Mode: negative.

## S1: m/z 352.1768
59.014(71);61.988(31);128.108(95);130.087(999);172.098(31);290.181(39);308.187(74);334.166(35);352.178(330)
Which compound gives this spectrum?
Tentatively CCC(C)C(NC(=O)CC1CCC(=O)C1CC=CCC(=O)O)C(=O)O or a related isomer (C18H27NO6, [M-H]-). Likely class: Carboxylic acids and derivatives. Energy setting: 27.5.
Possible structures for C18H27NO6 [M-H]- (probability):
CCC(C)C(NC(=O)CC1CCC(=O)C1CC=CCC(=O)O)C(=O)O, p=0.37
none of these, p=0.63
Peak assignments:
59.014: C2H3O2-
128.108: C7H14NO-
130.087: C6H12NO2-
308.187: C17H26NO4- loss of CO2
352.178: C18H26NO6- precursor

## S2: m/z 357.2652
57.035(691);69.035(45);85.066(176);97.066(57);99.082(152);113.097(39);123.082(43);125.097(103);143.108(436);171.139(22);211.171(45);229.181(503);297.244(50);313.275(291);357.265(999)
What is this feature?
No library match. Formula candidates: C20H37O5- (score 0.88, explains 96%). Top candidate: [M-H]- of C20H38O5. Assuming C20H37O5-: main product ions: 313.275 C19H37O3-, 297.244 C18H33O3-, 229.181 C13H25O3-, 211.171 C13H23O2-, 143.108 C8H15O2-, 125.097 C8H13O-, 123.082 C8H11O-, 113.097 C7H13O-, 99.082 C6H11O-, 97.066 C6H9O-, 85.066 C5H9O-, 69.035 C4H5O-, 57.035 C3H5O-. Losses from the precursor: CO2 to 313.275. Energy setting: 27.5.

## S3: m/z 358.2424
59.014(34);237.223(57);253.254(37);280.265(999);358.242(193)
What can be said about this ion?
Tentatively N-palmitoyl-cysteine, CCCCCCCCCCCCCCCC(=O)NC(CS)C(=O)O or a related isomer (C19H37NO3S, [M-H]-). Likely class: Carboxylic acids and derivatives. Energy setting: 27.5.
Possible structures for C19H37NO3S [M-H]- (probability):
N-palmitoyl-cysteine, CCCCCCCCCCCCCCCC(=O)NC(CS)C(=O)O, p=0.50
none of these, p=0.50
Peak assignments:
280.265: C18H34NO- loss of CH2O2S
358.242: C19H36NO3S- precursor

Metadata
Organism listed for the study: Glycine max
Mass spectrometer: Q Exactive
Study: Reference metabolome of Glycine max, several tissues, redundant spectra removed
